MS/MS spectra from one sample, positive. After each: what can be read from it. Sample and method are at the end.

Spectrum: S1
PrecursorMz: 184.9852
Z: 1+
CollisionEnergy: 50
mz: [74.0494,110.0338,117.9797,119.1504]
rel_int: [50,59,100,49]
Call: Reads as inorganic or metal-containing ion. A better scan would help confirm this. (p = 0.78). RT = 7.5 min

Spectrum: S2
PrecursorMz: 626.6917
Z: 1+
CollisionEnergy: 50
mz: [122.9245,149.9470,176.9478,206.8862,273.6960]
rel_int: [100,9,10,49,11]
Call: Reads as inorganic or metal-containing ion. (p = 0.65). RT = 7.5 min

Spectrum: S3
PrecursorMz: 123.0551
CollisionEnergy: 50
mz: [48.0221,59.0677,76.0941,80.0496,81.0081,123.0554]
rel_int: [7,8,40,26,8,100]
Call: Likely formula C6H6N2O ([M+H]+, ion C6H7N2O+). The spectrum may be mixed. RT = 7.5 min

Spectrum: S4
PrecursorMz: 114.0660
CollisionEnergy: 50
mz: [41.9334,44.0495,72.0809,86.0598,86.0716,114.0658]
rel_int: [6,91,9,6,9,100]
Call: Likely Creatinine, CN1CC(=O)NC1=N (C4H7N3O, [M+H]+). Class: Carboxylic acids and derivatives. (p = 0.87). RT = 7.5 min.
Candidates for C4H7N3O [M+H]+, with the chance of each: Creatinine, CN1CC(=O)NC1=N (87%); none of these (13%)
Peaks: 44.0495 C2H6N+ loss of C2H2N2O; 86.0716 C3H8N3+ loss of CO; 114.0658 C4H8N3O+ precursor

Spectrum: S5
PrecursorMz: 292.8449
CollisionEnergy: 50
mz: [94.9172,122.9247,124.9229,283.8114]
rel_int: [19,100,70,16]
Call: Reads as inorganic or metal-containing ion. A better scan would help confirm this. (p = 0.78). RT = 7.5 min

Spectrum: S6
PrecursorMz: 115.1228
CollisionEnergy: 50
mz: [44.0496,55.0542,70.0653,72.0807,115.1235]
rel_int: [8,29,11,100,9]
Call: Likely formula C6H14N2 ([M+H]+, ion C6H15N2+). (p = 0.74). RT = 7.5 min.
Candidates for C6H14N2 [M+H]+, with the chance of each: 2,4,5-trimethylimidazolidine, CC1NC(C)C(C)N1 (5%); 2-methyl-1,3-diazepane, CC1NCCCCN1 (4%); N'-ethenylbutane-1,4-diamine, C=CNCCCCN (4%); 2-(aziridin-1-yl)-2-methylpropan-1-amine, CC(C)(CN)N1CC1 (3%); none of these (84%)
Peaks: 44.0496 C2H6N+ loss of C4H9N; 55.0542 C4H7+ loss of C2H8N2; 70.0653 C4H8N+ loss of C2H7N; 72.0807 C4H10N+ loss of C2H5N; 115.1235 C6H15N2+ precursor

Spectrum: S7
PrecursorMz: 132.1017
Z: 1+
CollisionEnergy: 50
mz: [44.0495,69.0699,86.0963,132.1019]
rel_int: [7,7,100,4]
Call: Likely Leucine, CC(C)CC(N)C(=O)O or a close isomer (C6H13NO2, [M+H]+). Class: Carboxylic acids and derivatives. (p = 0.82). RT = 7.5 min.
Candidates for C6H13NO2 [M+H]+, with the chance of each: Leucine, CC(C)CC(N)C(=O)O (82%); none of these (18%)
Peaks: 44.0495 C2H6N+ loss of C4H8O2; 69.0699 C5H9+ loss of CH5NO2; 86.0963 C5H12N+ loss of CH2O2; 132.1019 C6H14NO2+ precursor

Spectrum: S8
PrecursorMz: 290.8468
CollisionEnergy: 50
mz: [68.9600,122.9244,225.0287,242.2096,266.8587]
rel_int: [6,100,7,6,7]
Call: Reads as inorganic or metal-containing ion. (p = 0.65). RT = 7.5 min

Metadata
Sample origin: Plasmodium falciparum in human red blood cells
MS platform: Thermo Orbitrap Exploris 240
Treatment: vehicle (DMSO)
Health: infected
Material: red blood cells
Strain: PfD7-GFP
Time: 8 h
Sample: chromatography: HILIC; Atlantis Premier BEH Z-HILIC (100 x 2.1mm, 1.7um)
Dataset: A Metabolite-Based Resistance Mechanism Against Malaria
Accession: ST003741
